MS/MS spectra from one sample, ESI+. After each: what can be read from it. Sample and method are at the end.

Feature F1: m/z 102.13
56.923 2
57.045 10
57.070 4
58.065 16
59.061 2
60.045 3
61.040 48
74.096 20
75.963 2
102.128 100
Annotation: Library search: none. No confident formula. Small ions: 58.065 C3H8N+. RT 13.2 min.

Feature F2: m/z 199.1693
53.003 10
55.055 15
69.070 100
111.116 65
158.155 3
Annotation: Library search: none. No confident formula. Small ions: 69.070 C5H9+, 55.055 C4H7+. RT 13.2 min.

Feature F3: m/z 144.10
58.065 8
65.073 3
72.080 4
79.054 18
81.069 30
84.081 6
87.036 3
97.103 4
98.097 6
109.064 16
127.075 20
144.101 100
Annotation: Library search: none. No confident formula. Small ions: 127.075 C7H11O2+, 81.069 C6H9+, 72.080 C4H10N+. RT 13.2 min.

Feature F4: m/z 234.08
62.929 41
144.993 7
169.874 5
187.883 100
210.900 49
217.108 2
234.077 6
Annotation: Likely inorganic or metal-containing ion. RT 13.2 min.

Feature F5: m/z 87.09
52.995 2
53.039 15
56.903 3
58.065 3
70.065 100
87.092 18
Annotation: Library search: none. No confident formula. Small ions: 70.065 C4H8N+. RT 13.3 min.

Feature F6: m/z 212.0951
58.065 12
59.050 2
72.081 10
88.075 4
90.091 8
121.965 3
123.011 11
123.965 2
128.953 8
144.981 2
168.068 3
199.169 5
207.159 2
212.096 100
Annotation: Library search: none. No confident formula. Small ions: 90.091 C4H12NO+, 88.075 C4H10NO+, 72.081 C4H10N+, 59.050 C3H7O+, 58.065 C3H8N+. RT 13.3 min.

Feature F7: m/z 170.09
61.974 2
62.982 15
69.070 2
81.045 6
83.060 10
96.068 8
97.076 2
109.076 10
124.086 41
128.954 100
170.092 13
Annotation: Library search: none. No confident formula. Small ions: 124.086 C6H10N3+. RT 13.3 min.

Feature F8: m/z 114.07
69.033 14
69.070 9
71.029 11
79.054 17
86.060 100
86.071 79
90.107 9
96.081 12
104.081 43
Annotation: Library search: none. No confident formula. RT 13.3 min.

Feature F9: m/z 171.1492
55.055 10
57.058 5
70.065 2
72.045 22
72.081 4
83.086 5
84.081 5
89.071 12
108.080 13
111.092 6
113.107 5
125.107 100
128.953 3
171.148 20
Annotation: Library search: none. No confident formula. Small ions: 125.107 C7H13N2+, 111.092 C6H11N2+, 89.071 C3H9N2O+, 84.081 C5H10N+, 72.045 C3H6NO+, 55.055 C4H7+. RT 13.3 min.

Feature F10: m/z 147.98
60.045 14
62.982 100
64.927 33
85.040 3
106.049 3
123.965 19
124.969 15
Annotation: Likely inorganic or metal-containing ion. RT 13.3 min.

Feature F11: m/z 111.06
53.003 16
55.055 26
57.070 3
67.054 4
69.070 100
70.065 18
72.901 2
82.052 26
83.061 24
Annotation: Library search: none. No confident formula. RT 13.3 min.

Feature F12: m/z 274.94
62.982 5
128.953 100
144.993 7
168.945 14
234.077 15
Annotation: Likely inorganic or metal-containing ion. RT 13.4 min.

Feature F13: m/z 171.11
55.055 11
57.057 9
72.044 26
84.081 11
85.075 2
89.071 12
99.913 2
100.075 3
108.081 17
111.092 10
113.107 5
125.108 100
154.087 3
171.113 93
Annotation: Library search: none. No confident formula. Small ions: 89.071 C3H9N2O+. RT 13.4 min.

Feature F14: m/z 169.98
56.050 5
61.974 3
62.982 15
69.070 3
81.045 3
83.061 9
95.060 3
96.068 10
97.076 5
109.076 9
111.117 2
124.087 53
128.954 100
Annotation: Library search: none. No confident formula. RT 13.5 min.

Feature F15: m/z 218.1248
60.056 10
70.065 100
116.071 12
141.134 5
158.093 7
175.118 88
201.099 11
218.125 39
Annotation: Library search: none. No confident formula. Small ions: 158.093 C6H12N3O2+, 70.065 C4H8N+. RT 13.5 min.

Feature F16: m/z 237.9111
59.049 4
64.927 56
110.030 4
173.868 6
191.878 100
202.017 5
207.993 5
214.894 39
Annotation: Likely inorganic or metal-containing ion. RT 13.5 min.

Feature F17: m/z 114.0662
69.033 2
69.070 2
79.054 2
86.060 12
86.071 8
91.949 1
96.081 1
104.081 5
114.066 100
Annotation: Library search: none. No confident formula. Small ions: 86.071 C3H8N3+, 86.060 C4H8NO+, 69.070 C5H9+, 69.033 C4H5O+. RT 13.5 min.

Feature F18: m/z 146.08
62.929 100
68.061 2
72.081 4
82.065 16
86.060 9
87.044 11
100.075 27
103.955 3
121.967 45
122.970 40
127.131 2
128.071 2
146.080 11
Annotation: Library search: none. No confident formula. Small ions: 100.075 C5H10NO+, 87.044 C4H7O2+, 86.060 C4H8NO+, 82.065 C5H8N+. RT 13.6 min.

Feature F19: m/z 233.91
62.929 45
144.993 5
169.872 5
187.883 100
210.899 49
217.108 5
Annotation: Likely inorganic or metal-containing ion. RT 13.6 min.

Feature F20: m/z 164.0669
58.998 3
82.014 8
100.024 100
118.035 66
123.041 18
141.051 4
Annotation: Likely magnesium adduct ion: MgC6H10N3O+. RT 13.6 min.

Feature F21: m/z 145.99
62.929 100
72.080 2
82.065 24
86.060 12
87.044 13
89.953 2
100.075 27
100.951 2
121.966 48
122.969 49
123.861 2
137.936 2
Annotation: Likely inorganic or metal-containing ion. A better scan would help confirm this. RT 13.6 min.

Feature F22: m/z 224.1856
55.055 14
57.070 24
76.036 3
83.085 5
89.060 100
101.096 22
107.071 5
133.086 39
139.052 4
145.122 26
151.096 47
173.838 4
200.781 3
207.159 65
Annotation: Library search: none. No confident formula. RT 13.6 min.

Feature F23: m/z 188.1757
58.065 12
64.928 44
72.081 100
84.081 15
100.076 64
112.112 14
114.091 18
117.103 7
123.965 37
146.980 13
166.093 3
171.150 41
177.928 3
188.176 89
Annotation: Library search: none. No confident formula. Small ions: 171.150 C9H19N2O+, 117.103 C5H13N2O+, 114.091 C6H12NO+, 112.112 C7H14N+, 100.076 C5H10NO+, 84.081 C5H10N+, 72.081 C4H10N+, 58.065 C3H8N+. RT 13.7 min.

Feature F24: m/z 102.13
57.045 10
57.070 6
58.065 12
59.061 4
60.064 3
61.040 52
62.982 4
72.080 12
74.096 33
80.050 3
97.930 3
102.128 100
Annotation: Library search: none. No confident formula. Small ions: 58.065 C3H8N+. RT 13.7 min.

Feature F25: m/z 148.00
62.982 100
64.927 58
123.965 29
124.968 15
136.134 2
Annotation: Likely inorganic or metal-containing ion. RT 13.7 min.

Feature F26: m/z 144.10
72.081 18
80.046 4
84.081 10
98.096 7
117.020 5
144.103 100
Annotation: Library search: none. No confident formula. Small ions: 98.096 C6H12N+, 72.081 C4H10N+. RT 13.8 min.

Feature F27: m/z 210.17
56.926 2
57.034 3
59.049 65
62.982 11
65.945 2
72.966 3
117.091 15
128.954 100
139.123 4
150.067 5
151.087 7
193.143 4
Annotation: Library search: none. No confident formula. RT 13.8 min.

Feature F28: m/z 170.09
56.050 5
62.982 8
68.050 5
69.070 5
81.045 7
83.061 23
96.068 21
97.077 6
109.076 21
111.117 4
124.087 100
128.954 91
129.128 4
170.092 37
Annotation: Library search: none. No confident formula. Small ions: 56.050 C3H6N+. RT 13.8 min.

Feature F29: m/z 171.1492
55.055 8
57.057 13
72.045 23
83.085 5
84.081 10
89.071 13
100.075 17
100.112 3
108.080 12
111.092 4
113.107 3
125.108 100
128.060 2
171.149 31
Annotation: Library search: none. No confident formula. Small ions: 125.108 C7H13N2+, 100.075 C5H10NO+, 89.071 C3H9N2O+, 84.081 C5H10N+, 72.045 C3H6NO+, 55.055 C4H7+. RT 13.8 min.

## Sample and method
Species: Homo sapiens
Acquired on: Q Exactive
Smoking: NonSmoker
Clinical group: resistant hypertension patients
Extract: chloroform/methanol/water (1:3:1)
Material: urine
Method: pHILIC, Q Exactive, positive mode MS/MS
Project: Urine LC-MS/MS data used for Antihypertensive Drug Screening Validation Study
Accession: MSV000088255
